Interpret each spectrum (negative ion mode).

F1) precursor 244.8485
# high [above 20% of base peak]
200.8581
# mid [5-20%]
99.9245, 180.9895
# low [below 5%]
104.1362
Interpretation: Reads as inorganic or metal-containing ion. A better scan would help confirm this. Estimated probability 0.78. tR 4.9 min. Energy setting: 21.5.

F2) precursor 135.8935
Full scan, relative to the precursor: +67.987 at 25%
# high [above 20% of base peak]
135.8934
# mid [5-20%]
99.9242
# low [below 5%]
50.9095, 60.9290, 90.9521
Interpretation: Reads as inorganic or metal-containing ion. Estimated probability 0.65. tR 4.9 min. Energy setting: 21.5.

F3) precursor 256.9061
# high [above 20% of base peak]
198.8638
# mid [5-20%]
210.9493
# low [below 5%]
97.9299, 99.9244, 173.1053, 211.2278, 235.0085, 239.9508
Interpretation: Reads as inorganic or metal-containing ion. A better scan would help confirm this. Estimated probability 0.78. tR 4.9 min. Energy setting: 21.5.

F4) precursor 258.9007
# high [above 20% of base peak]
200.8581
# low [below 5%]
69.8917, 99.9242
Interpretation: Reads as inorganic or metal-containing ion. A better scan would help confirm this. Estimated probability 0.78. tR 4.9 min. Energy setting: 21.5.

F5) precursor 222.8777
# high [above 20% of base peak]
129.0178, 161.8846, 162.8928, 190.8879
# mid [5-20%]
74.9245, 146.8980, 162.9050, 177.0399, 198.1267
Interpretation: Reads as inorganic or metal-containing ion. Estimated probability 0.80. tR 5.0 min. Energy setting: 21.5.

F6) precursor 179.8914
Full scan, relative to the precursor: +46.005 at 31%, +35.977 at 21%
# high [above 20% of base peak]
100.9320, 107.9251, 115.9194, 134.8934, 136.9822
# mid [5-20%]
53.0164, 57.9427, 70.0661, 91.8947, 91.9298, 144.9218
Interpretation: Reads as inorganic or metal-containing ion. Estimated probability 0.80. tR 4.9 min. Energy setting: 21.5.

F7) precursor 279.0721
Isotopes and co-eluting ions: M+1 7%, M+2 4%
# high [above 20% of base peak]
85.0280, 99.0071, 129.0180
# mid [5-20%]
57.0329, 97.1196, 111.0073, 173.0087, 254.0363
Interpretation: Composition C10H15O9-; not identified further. tR 4.9 min. Energy setting: 21.5.

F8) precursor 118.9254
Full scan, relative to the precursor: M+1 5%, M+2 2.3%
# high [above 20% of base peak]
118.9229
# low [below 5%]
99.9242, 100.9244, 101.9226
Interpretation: Reads as inorganic or metal-containing ion. Estimated probability 0.80. tR 4.9 min. Energy setting: 21.5.

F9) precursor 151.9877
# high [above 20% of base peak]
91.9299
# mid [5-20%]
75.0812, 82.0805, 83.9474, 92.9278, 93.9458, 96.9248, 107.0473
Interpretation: Reads as inorganic or metal-containing ion. Estimated probability 0.80. tR 4.9 min. Energy setting: 21.5.

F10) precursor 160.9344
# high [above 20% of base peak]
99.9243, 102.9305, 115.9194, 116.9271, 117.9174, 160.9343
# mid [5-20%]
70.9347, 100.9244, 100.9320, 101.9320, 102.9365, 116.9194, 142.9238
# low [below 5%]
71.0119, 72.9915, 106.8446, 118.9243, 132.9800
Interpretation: Reads as inorganic or metal-containing ion. Estimated probability 0.80. The spectrum may be mixed. tR 5.0 min. Energy setting: 21.5.

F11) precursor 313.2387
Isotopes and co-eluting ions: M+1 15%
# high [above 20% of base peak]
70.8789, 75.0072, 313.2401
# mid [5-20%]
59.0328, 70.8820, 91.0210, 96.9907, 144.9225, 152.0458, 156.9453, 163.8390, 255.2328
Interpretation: Ion C18H33O4-, likely [M-H]- of C18H34O4; structure open. Much of the strong signal is not assigned to this ion. tR 4.9 min. Energy setting: 21.5.

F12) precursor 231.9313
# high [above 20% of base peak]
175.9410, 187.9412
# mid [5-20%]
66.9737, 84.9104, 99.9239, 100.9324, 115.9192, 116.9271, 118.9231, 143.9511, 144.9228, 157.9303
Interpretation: Reads as inorganic or metal-containing ion. Estimated probability 0.80. tR 4.9 min. Energy setting: 21.5.

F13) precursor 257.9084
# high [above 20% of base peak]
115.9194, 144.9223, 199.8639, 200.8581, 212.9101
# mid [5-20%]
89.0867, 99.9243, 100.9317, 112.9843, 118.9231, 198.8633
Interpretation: Reads as inorganic or metal-containing ion. Estimated probability 0.80. tR 4.9 min. Energy setting: 21.5.

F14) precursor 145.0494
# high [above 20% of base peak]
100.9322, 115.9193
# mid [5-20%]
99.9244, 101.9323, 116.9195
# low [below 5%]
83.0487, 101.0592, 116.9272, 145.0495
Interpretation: Reads as inorganic or metal-containing ion. Estimated probability 0.80. The spectrum may be mixed. tR 4.9 min. Energy setting: 21.5.

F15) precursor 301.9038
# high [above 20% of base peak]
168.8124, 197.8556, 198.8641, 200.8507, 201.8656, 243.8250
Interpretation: Reads as inorganic or metal-containing ion. Estimated probability 0.80. tR 4.9 min. Energy setting: 21.5.

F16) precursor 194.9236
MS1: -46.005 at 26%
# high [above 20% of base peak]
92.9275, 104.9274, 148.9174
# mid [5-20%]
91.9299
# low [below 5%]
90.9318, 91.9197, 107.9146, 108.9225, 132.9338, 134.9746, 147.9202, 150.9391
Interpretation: Reads as inorganic or metal-containing ion. Estimated probability 0.80. tR 4.9 min. Energy setting: 21.5.

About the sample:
Species: Solanum lycopersicum
Instrument: Thermo Q Exactive Plus Orbitrap
Extract: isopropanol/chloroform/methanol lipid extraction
Material: roots
Strain: Moneymaker
Treatment: hypoxia (48 h waterlogging)
Method: C30 reversed phase, negative mode
Sample: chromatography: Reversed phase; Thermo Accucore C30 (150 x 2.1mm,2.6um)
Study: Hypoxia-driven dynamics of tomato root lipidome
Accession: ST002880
